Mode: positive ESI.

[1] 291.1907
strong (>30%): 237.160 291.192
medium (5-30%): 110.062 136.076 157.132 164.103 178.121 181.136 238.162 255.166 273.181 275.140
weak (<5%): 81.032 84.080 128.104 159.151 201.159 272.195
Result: Neutral losses: H2O to 273.181, 3 H2O to 237.160. Candidate ion formulas, none certain: C13H27N2O5+ (score 0.68, explains 68%). If right, neutral C13H26N2O5, [M+H]+. Under C13H27N2O5+: fragment formulas: 273.181 C13H25N2O4+, 255.166 C13H23N2O3+, 237.160 C13H21N2O2+, 201.159 C10H21N2O2+, 178.121 C11H16NO+, 157.132 C8H17N2O+, 136.076 C8H10NO+, 84.080 C5H10N+, 81.032 C5H5O+. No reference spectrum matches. RT = 49 s

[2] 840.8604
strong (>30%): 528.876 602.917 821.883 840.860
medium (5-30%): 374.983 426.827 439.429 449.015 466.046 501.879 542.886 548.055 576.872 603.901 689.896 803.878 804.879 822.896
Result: Neutral losses: HCl to 804.879. No formula scored well. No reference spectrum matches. RT = 71 s

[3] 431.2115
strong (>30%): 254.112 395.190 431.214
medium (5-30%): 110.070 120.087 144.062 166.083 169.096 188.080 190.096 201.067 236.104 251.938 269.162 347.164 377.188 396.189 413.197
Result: Neutral losses: H2O to 413.197, 2 H2O to 395.190. No formula scored well. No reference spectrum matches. RT = 59 s

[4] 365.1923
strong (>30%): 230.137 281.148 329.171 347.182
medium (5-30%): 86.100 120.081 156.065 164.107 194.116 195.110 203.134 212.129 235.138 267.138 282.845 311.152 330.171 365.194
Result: Likely formula C15H28N2O8 ([M+H]+, ion C15H29N2O8+). This scan alone may not settle the call. RT = 60 s.
Fragment ions: 365.194 C15H29N2O8+ (precursor) | 347.182 C15H27N2O7+ (H2O lost) | 329.171 C15H25N2O6+ (2 H2O lost) | 281.148 C14H21N2O4+ (CH8O4 lost) | 230.137 C11H20NO4+ (C4H9NO4 lost) | 195.110 C10H15N2O2+ (C5H14O6 lost) | 194.116 C11H16NO2+ (C4H13NO6 lost) | 164.107 C10H14NO+ | 156.065 C7H10NO3+ | 120.081 C8H10N+

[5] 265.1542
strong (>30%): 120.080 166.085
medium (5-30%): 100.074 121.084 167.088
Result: Tentatively 2-(5-aminopentanoylamino)-3-phenylpropanoic acid, NCCCCC(=O)NC(Cc1ccccc1)C(=O)O or a related isomer (C14H20N2O3, [M+H]+). RT = 55 s.
Fragment ions: 166.085 C9H12NO2+ (C5H9NO lost) | 120.080 C8H10N+ (C6H11NO3 lost) | 100.074 C5H10NO+ (C9H11NO2 lost)
Ranked candidates for C14H20N2O3 [M+H]+: 2-(5-aminopentanoylamino)-3-phenylpropanoic acid, NCCCCC(=O)NC(Cc1ccccc1)C(=O)O 0.24 | 2-(4-aminopentanoylamino)-3-phenylpropanoic acid, CC(N)CCC(=O)NC(Cc1ccccc1)C(=O)O 0.11 | 2-[(4-amino-2-methylbutanoyl)amino]-3-phenylpropanoic acid, CC(CCN)C(=O)NC(Cc1ccccc1)C(=O)O 0.04 | other 0.61

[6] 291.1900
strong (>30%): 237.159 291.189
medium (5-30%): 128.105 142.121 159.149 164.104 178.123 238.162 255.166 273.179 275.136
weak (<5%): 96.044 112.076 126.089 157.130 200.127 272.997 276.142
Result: Neutral losses: H2O to 273.179, 3 H2O to 237.159. Candidate ion formulas, none certain: C13H27N2O5+ (score 0.88, explains 76%). If right, neutral C13H26N2O5, [M+H]+. Under C13H27N2O5+: peaks explained: 273.179 C13H25N2O4+, 255.166 C13H23N2O3+, 237.159 C13H21N2O2+, 178.123 C11H16NO+, 159.149 C8H19N2O+, 142.121 C8H16NO+, 128.105 C7H14NO+. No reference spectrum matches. RT = 50 s

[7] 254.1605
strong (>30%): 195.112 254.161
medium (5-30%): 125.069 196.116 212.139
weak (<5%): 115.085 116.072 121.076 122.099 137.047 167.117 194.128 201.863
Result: Tentatively Verpacamide A, NC(N)=NCCCC1NC(=O)C2CCCN2C1=O or a related isomer (C11H19N5O2, [M+H]+). RT = 64 s.
Fragment ions: 254.161 C11H20N5O2+ (precursor) | 212.139 C10H18N3O2+ (CH2N2 lost) | 195.112 C10H15N2O2+ (CH5N3 lost) | 194.128 C10H16N3O+ (CH4N2O lost) | 167.117 C9H15N2O+ (C2H5N3O lost)
Ranked candidates for C11H19N5O2 [M+H]+: Verpacamide A, NC(N)=NCCCC1NC(=O)C2CCCN2C1=O 0.56 | other 0.44

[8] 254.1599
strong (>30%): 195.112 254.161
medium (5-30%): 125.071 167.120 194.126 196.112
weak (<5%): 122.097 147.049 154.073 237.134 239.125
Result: Tentatively Verpacamide A, NC(N)=NCCCC1NC(=O)C2CCCN2C1=O or a related isomer (C11H19N5O2, [M+H]+). RT = 66 s.
Fragment ions: 254.161 C11H20N5O2+ (precursor) | 195.112 C10H15N2O2+ (CH5N3 lost) | 194.126 C10H16N3O+ (CH4N2O lost) | 125.071 C6H9N2O+ (C5H11N3O lost)
Ranked candidates for C11H19N5O2 [M+H]+: Verpacamide A, NC(N)=NCCCC1NC(=O)C2CCCN2C1=O 0.66 | other 0.34

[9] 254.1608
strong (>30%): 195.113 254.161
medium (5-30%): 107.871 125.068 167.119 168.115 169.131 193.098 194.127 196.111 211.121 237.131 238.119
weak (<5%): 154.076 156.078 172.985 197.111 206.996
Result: Tentatively Verpacamide A, NC(N)=NCCCC1NC(=O)C2CCCN2C1=O or a related isomer (C11H19N5O2, [M+H]+). This scan alone may not settle the call. RT = 61 s.
Fragment ions: 254.161 C11H20N5O2+ (precursor) | 237.131 C11H17N4O2+ (NH3 lost) | 195.113 C10H15N2O2+ (CH5N3 lost) | 194.127 C10H16N3O+ (CH4N2O lost) | 193.098 C10H13N2O2+ (CH7N3 lost)
Ranked candidates for C11H19N5O2 [M+H]+: Verpacamide A, NC(N)=NCCCC1NC(=O)C2CCCN2C1=O 0.62 | other 0.38

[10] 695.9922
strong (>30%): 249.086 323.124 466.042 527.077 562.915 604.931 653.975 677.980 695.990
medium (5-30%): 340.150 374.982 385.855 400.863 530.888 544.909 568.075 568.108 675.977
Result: Neutral losses: H2O to 677.980, C2H2O to 653.975, C3H9NO2 to 604.931. No formula scored well. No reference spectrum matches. RT = 65 s

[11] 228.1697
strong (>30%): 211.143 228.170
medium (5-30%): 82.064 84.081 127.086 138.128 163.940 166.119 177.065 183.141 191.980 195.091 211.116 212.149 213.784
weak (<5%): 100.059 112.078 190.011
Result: Best ion formula, uncertain: C11H22N3O2+. This spectrum alone may not be enough to confirm it. RT = 56 s.
Fragment ions: 228.170 C11H22N3O2+ (precursor) | 211.143 C11H19N2O2+ (NH3 lost) | 138.128 C9H16N+ (C2H6N2O2 lost) | 127.086 C6H11N2O+ (C5H11NO lost) | 84.081 C5H10N+ (C6H12N2O2 lost) | 82.064 C5H8N+ (C6H14N2O2 lost)
Ranked candidates for C11H21N3O2 [M+H]+: 3-(4-aminobutyl)-6-propan-2-ylpiperazine-2,5-dione, CC(C)C1NC(=O)C(CCCCN)NC1=O (in silico) 0.13 | other 0.87

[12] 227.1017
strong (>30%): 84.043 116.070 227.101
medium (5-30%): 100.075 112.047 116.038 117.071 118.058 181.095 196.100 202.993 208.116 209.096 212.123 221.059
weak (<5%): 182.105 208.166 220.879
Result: Tentatively PyroGlu-Pro, O=C1CCC(C(=O)N2CCCC2C(=O)O)N1 or a related isomer (C10H14N2O4, [M+H]+). RT = 63 s.
Fragment ions: 227.101 C10H15N2O4+ (precursor) | 181.095 C9H13N2O2+ (CH2O2 lost) | 116.070 C5H10NO2+ (C5H5NO2 lost) | 100.075 C5H10NO+ (C5H5NO3 lost) | 84.043 C4H6NO+ (C6H9NO3 lost)
Ranked candidates for C10H14N2O4 [M+H]+: PyroGlu-Pro, O=C1CCC(C(=O)N2CCCC2C(=O)O)N1 0.50 | CC1=NC(C(=O)N2CCCC2C(=O)O)CO1 0.05 | Cyclo(Pro-Glu), O=C(O)CCC1NC(=O)C2CCCN2C1=O 0.03 | other 0.42

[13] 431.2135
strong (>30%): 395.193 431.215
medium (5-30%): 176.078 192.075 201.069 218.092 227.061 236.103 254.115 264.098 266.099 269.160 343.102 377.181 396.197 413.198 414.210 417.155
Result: Neutral losses: 2 H2O to 395.193, 3 H2O to 377.181, C6H10O5 to 269.160. No formula scored well. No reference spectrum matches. RT = 58 s

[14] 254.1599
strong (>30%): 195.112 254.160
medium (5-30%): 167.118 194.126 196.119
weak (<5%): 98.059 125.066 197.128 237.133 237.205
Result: Tentatively Verpacamide A, NC(N)=NCCCC1NC(=O)C2CCCN2C1=O or a related isomer (C11H19N5O2, [M+H]+). Likely class: Carboxylic acids and derivatives. RT = 65 s.
Fragment ions: 254.160 C11H20N5O2+ (precursor) | 237.133 C11H17N4O2+ (NH3 lost) | 197.128 C10H17N2O2+ (CH3N3 lost) | 196.119 C8H14N5O+ (C3H6O lost) | 195.112 C10H15N2O2+ (CH5N3 lost) | 194.126 C10H16N3O+ (CH4N2O lost) | 167.118 C9H15N2O+ (C2H5N3O lost) | 98.059 C5H8NO+ (C6H12N4O lost)
Ranked candidates for C11H19N5O2 [M+H]+: Verpacamide A, NC(N)=NCCCC1NC(=O)C2CCCN2C1=O 0.64 | other 0.36

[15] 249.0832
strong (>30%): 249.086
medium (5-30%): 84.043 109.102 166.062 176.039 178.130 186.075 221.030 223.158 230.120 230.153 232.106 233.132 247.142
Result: Composition C10H14N2NaO4+; not identified further. Another ion of the same compound would help confirm this. RT = 66 s

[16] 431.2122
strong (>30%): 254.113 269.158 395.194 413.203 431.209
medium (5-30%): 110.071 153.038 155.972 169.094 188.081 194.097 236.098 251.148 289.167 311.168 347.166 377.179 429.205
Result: Neutral losses: 3 H2O to 377.179, C6H10O5 to 269.158, C6H12O6 to 251.148. No formula scored well. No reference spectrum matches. RT = 57 s

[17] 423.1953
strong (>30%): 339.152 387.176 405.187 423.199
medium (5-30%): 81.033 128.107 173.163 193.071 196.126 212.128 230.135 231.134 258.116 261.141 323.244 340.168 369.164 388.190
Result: Best ion formula, uncertain: C17H31N2O10+. RT = 62 s.
Fragment ions: 423.199 C17H31N2O10+ (precursor) | 405.187 C17H29N2O9+ (H2O lost) | 387.176 C17H27N2O8+ (2 H2O lost) | 369.164 C17H25N2O7+ (3 H2O lost) | 339.152 C16H23N2O6+ (CH8O4 lost) | 261.141 C11H21N2O5+ (C6H10O5 lost) | 258.116 C8H20NO8+ (C9H11NO2 lost) | 230.135 C11H20NO4+ (C6H11NO6 lost) | 212.128 C11H18NO3+ | 193.071 C7H13O6+ | 173.163 C9H21N2O+ | 128.107 C7H14NO+ | 81.033 C5H5O+

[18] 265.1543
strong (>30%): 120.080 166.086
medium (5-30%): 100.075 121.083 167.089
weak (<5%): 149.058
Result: Tentatively 2-(5-aminopentanoylamino)-3-phenylpropanoic acid, NCCCCC(=O)NC(Cc1ccccc1)C(=O)O or a related isomer (C14H20N2O3, [M+H]+). Likely class: Carboxylic acids and derivatives. RT = 56 s.
Fragment ions: 166.086 C9H12NO2+ (C5H9NO lost) | 120.080 C8H10N+ (C6H11NO3 lost) | 100.075 C5H10NO+ (C9H11NO2 lost)
Ranked candidates for C14H20N2O3 [M+H]+: 2-(5-aminopentanoylamino)-3-phenylpropanoic acid, NCCCCC(=O)NC(Cc1ccccc1)C(=O)O 0.24 | 2-(4-aminopentanoylamino)-3-phenylpropanoic acid, CC(N)CCC(=O)NC(Cc1ccccc1)C(=O)O 0.11 | 2-[(4-amino-2-methylbutanoyl)amino]-3-phenylpropanoic acid, CC(CCN)C(=O)NC(Cc1ccccc1)C(=O)O 0.04 | other 0.61

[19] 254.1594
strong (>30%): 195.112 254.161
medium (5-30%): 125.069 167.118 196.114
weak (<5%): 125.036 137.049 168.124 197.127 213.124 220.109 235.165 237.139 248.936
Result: Tentatively Verpacamide A, NC(N)=NCCCC1NC(=O)C2CCCN2C1=O or a related isomer (C11H19N5O2, [M+H]+). This scan alone may not settle the call. RT = 64 s.
Fragment ions: 254.161 C11H20N5O2+ (precursor) | 197.127 C10H17N2O2+ (CH3N3 lost) | 195.112 C10H15N2O2+ (CH5N3 lost) | 167.118 C9H15N2O+ (C2H5N3O lost)
Ranked candidates for C11H19N5O2 [M+H]+: Verpacamide A, NC(N)=NCCCC1NC(=O)C2CCCN2C1=O 0.62 | other 0.38

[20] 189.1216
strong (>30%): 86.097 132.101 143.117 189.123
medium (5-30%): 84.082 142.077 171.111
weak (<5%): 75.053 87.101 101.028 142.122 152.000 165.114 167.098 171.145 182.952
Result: Likely formula C8H16N2O3 ([M+H]+, ion C8H17N2O3+). RT = 69 s.
Fragment ions: 189.123 C8H17N2O3+ (precursor) | 171.111 C8H15N2O2+ (H2O lost) | 143.117 C7H15N2O+ (CH2O2 lost) | 132.101 C6H14NO2+ (C2H3NO lost) | 86.097 C5H12N+ (C3H5NO3 lost) | 84.082 C5H10N+ (C3H7NO3 lost)
Ranked candidates for C8H16N2O3 [M+H]+: Gly-Ile, CCC(C)C(NC(=O)CN)C(=O)O 0.14 | Gly-Leu, CC(C)CC(NC(=O)CN)C(=O)O 0.07 | other 0.79

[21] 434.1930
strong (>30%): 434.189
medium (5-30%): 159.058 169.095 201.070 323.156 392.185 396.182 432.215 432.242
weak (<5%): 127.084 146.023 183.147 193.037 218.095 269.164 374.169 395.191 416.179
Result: Neutral losses: H2O to 416.179, C2H4O2 to 374.169. No formula scored well. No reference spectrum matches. RT = 66 s

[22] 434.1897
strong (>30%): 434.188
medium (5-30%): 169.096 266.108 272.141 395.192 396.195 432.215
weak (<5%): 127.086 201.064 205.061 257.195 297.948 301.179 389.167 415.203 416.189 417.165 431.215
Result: Neutral losses: CH3NO to 389.167. No formula scored well. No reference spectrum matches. RT = 67 s

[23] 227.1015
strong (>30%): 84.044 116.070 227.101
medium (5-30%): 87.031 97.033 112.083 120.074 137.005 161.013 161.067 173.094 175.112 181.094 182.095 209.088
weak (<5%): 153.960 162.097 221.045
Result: Likely formula C10H14N2O4 ([M+H]+, ion C10H15N2O4+). This scan alone may not settle the call. RT = 63 s.
Fragment ions: 227.101 C10H15N2O4+ (precursor) | 181.094 C9H13N2O2+ (CH2O2 lost) | 116.070 C5H10NO2+ (C5H5NO2 lost) | 84.044 C4H6NO+ (C6H9NO3 lost)

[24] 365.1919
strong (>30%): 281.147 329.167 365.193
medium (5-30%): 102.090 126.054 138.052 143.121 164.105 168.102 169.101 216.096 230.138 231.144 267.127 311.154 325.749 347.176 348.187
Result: Likely formula C15H28N2O8 ([M+H]+, ion C15H29N2O8+). This scan alone may not settle the call. RT = 59 s.
Fragment ions: 365.193 C15H29N2O8+ (precursor) | 347.176 C15H27N2O7+ (H2O lost) | 329.167 C15H25N2O6+ (2 H2O lost) | 281.147 C14H21N2O4+ (CH8O4 lost) | 230.138 C11H20NO4+ (C4H9NO4 lost) | 169.101 C13H13+ (C2H16N2O8 lost) | 168.102 C9H14NO2+ (C6H15NO6 lost) | 164.105 C10H14NO+ | 126.054 C6H8NO2+ | 102.090 C5H12NO+

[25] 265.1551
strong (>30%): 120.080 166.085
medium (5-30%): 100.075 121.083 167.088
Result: Tentatively 2-(5-aminopentanoylamino)-3-phenylpropanoic acid, NCCCCC(=O)NC(Cc1ccccc1)C(=O)O or a related isomer (C14H20N2O3, [M+H]+). Likely class: Carboxylic acids and derivatives. RT = 57 s.
Fragment ions: 166.085 C9H12NO2+ (C5H9NO lost) | 120.080 C8H10N+ (C6H11NO3 lost) | 100.075 C5H10NO+ (C9H11NO2 lost)
Ranked candidates for C14H20N2O3 [M+H]+: 2-(5-aminopentanoylamino)-3-phenylpropanoic acid, NCCCCC(=O)NC(Cc1ccccc1)C(=O)O 0.24 | 2-(4-aminopentanoylamino)-3-phenylpropanoic acid, CC(N)CCC(=O)NC(Cc1ccccc1)C(=O)O 0.11 | 2-[(4-amino-2-methylbutanoyl)amino]-3-phenylpropanoic acid, CC(CCN)C(=O)NC(Cc1ccccc1)C(=O)O 0.04 | other 0.61

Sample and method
Sample origin: Homo sapiens
Mass spectrometer: maXis
Study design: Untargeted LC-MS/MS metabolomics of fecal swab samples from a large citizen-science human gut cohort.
Clinical group: unhealthy (not otherwise specified)
Material: feces
Extract: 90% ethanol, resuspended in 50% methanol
Study: AmericanGut3K dataset
